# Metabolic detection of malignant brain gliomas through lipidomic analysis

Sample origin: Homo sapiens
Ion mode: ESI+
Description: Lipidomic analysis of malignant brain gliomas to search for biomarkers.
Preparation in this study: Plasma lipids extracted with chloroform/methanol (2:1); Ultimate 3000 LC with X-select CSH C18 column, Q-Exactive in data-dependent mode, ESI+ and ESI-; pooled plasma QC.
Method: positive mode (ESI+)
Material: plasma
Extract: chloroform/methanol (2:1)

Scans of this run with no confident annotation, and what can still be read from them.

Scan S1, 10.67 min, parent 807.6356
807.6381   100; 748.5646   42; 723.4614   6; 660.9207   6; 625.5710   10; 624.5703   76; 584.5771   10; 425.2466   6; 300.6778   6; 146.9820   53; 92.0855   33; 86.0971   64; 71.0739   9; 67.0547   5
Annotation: Tentatively the lipid SM 40:2;O2 (C45H89N2O6P, [M+Na]+).
Fragment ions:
- 67.0547 C5H7+
- 86.0971 C5H12N+
- 146.9820 C2H5NaO4P+
- 584.5771 C38H75NNaO+
- 624.5703 C40H75NNaO2+
- 748.5646 C42H80NNaO6P+
- 807.6381 C45H89N2NaO6P+ (precursor)

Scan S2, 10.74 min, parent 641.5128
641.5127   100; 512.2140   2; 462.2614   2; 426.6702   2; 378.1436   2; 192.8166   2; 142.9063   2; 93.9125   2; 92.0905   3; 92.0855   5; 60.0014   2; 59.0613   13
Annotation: Best ion formula, uncertain: C39H70NaO5+. This scan alone may not settle the call.

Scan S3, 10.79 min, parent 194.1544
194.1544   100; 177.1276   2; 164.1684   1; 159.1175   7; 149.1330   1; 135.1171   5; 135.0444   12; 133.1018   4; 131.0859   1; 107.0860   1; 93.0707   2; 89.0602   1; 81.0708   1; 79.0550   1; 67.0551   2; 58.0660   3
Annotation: Likely formula C12H19NO ([M+H]+, ion C12H20NO+).
Fragment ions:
- 58.0660 C3H8N+
- 67.0551 C5H7+
- 79.0550 C6H7+
- 81.0708 C6H9+
- 93.0707 C7H9+
- 107.0860 C8H11+
- 131.0859 C10H11+
- 133.1018 C10H13+
- 135.1171 C10H15+
- 149.1330 C11H17+
- 159.1175 C12H15+
- 177.1276 C12H17O+
- 194.1544 C12H20NO+ (precursor)

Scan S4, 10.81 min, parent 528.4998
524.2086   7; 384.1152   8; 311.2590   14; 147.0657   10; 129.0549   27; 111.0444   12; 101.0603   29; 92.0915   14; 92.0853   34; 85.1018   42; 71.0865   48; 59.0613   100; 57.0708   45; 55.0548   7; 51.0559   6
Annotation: Likely formula C32H62O4 ([M+NH4]+, ion C32H66NO4+). Class: Fatty Acyls.
Candidates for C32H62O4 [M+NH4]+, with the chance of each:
- 0.16 bis(11-methyldodecyl) hexanedioate, CC(C)CCCCCCCCCCOC(=O)CCCCC(=O)OCCCCCCCCCCC(C)C
- 0.12 ditridecyl hexanedioate, CCCCCCCCCCCCCOC(=O)CCCCC(=O)OCCCCCCCCCCCCC
- 0.72 none of these
Fragment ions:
- 55.0548 C4H7+
- 57.0708 C4H9+
- 71.0865 C5H11+
- 85.1018 C6H13+
- 101.0603 C5H9O2+
- 111.0444 C6H7O2+
- 129.0549 C6H9O3+
- 147.0657 C6H11O4+

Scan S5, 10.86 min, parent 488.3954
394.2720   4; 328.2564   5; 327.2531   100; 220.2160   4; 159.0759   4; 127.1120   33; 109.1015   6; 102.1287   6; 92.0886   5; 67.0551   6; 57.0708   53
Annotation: Best ion formula, uncertain: C27H54NO6+.

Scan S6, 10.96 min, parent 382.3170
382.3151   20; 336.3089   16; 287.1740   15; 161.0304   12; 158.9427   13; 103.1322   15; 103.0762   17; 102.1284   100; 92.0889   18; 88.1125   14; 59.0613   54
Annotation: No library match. No confident formula. Small ions: 103.0762 C5H11O2+, 102.1284 C6H16N+, 88.1125 C5H14N+.

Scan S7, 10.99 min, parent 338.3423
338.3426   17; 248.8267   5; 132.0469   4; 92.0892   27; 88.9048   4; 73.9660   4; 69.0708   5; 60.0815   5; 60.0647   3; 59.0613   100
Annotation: Best ion formula, uncertain: C22H44NO+. The call may need more than this one scan. Some main peaks are unassigned, so the spectrum may be mixed.

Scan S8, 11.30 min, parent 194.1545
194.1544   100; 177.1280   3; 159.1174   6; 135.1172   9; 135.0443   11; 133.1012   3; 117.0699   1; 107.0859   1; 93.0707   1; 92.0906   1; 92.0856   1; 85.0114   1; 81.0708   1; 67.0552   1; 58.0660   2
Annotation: Likely formula C12H19NO ([M+H]+, ion C12H20NO+).
Fragment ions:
- 58.0660 C3H8N+
- 67.0552 C5H7+
- 81.0708 C6H9+
- 93.0707 C7H9+
- 107.0859 C8H11+
- 117.0699 C9H9+
- 133.1012 C10H13+
- 135.1172 C10H15+
- 159.1174 C12H15+
- 177.1280 C12H17O+
- 194.1544 C12H20NO+ (precursor)

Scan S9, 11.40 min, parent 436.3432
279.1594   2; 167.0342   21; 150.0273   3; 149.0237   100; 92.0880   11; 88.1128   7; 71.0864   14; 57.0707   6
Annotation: Likely formula C26H42O4 ([M+NH4]+, ion C26H46NO4+). Class: Benzene and substituted derivatives.
Candidates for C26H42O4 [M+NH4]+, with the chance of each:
- 0.11 Dinonyl phthalate, CCCCCCCCCOC(=O)c1ccccc1C(=O)OCCCCCCCCC
- 0.05 Octyl decyl phthalate, CCCCCCCCCCOC(=O)c1ccccc1C(=O)OCCCCCCCC
- 0.04 1-O-heptyl 2-O-undecyl benzene-1,2-dicarboxylate, CCCCCCCCCCCOC(=O)c1ccccc1C(=O)OCCCCCCC
- 0.03 bis(2-ethylheptyl) benzene-1,2-dicarboxylate, CCCCCC(CC)COC(=O)c1ccccc1C(=O)OCC(CC)CCCCC
- 0.77 none of these
Fragment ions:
- 57.0707 C4H9+
- 71.0864 C5H11+
- 149.0237 C8H5O3+
- 167.0342 C8H7O4+

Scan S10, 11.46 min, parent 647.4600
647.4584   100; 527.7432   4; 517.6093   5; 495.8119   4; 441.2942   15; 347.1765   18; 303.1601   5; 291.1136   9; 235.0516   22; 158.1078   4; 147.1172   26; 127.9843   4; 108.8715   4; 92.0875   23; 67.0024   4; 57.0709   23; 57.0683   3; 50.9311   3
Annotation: The ion is C42H64O3P+. This scan alone may not settle the call.

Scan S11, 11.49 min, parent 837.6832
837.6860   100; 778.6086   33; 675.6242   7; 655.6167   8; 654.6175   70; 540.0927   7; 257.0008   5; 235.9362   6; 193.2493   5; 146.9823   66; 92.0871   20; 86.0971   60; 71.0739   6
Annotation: Likely the lipid SM 42:1;O2 (C47H95N2O6P, [M+Na]+).
Fragment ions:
- 86.0971 C5H12N+
- 146.9823 C2H5NaO4P+
- 654.6175 C42H81NNaO2+
- 837.6860 C47H95N2NaO6P+ (precursor)

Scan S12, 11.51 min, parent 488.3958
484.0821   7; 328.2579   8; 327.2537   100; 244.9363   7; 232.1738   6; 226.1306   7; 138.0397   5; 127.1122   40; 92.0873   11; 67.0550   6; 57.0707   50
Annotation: Best ion formula, uncertain: C27H54NO6+.
Fragment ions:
- 57.0707 C4H9+
- 67.0550 C5H7+
- 127.1122 C8H15O+
- 226.1306 C8H20NO6+
- 327.2537 C19H35O4+

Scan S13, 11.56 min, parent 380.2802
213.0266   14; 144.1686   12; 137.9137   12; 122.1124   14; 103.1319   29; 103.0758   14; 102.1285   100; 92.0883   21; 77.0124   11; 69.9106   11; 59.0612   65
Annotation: Best ion formula, uncertain: C22H38NO4+. Some main peaks are unassigned, so the spectrum may be mixed.

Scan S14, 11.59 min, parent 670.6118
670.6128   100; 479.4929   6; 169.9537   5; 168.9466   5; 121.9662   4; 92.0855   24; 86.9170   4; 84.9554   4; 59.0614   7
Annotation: The ion is C42H81NNaO3+. Another ion of the same compound would help confirm this.

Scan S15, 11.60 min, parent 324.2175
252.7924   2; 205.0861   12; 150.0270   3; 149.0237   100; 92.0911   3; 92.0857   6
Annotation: [M+NH4]+ of C18H26O4; a weak lead is 2-O-(3-methylbutyl) 1-O-pentyl benzene-1,2-dicarboxylate, CCCCCOC(=O)c1ccccc1C(=O)OCCC(C)C or something close to it. Class: Benzene and substituted derivatives.
Fragment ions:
- 149.0237 C8H5O3+

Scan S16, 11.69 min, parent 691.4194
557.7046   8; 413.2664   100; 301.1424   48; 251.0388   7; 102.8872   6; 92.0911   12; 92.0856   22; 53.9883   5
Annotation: Best ion formula, uncertain: C40H60NaO8+. This scan alone may not settle the call.

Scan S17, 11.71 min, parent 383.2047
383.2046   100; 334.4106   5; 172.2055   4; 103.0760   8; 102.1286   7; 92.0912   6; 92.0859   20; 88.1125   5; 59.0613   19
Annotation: Best ion formula, uncertain: C18H32NaO7+. This scan alone may not settle the call.

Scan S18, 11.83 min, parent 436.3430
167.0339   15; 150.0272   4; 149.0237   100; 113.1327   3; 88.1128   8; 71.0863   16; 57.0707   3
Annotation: Likely formula C26H42O4 ([M+NH4]+, ion C26H46NO4+). Class: Benzene and substituted derivatives.
Candidates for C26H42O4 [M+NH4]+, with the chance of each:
- 0.11 Dinonyl phthalate, CCCCCCCCCOC(=O)c1ccccc1C(=O)OCCCCCCCCC
- 0.05 Octyl decyl phthalate, CCCCCCCCCCOC(=O)c1ccccc1C(=O)OCCCCCCCC
- 0.04 1-O-heptyl 2-O-undecyl benzene-1,2-dicarboxylate, CCCCCCCCCCCOC(=O)c1ccccc1C(=O)OCCCCCCC
- 0.03 bis(2-ethylheptyl) benzene-1,2-dicarboxylate, CCCCCC(CC)COC(=O)c1ccccc1C(=O)OCC(CC)CCCCC
- 0.77 none of these
Fragment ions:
- 71.0863 C5H11+
- 149.0237 C8H5O3+
- 167.0339 C8H7O4+

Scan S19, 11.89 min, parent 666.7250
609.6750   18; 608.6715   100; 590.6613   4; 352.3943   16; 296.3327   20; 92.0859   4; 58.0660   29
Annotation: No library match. Formula candidates: C43H92N3O+, score 0.24.
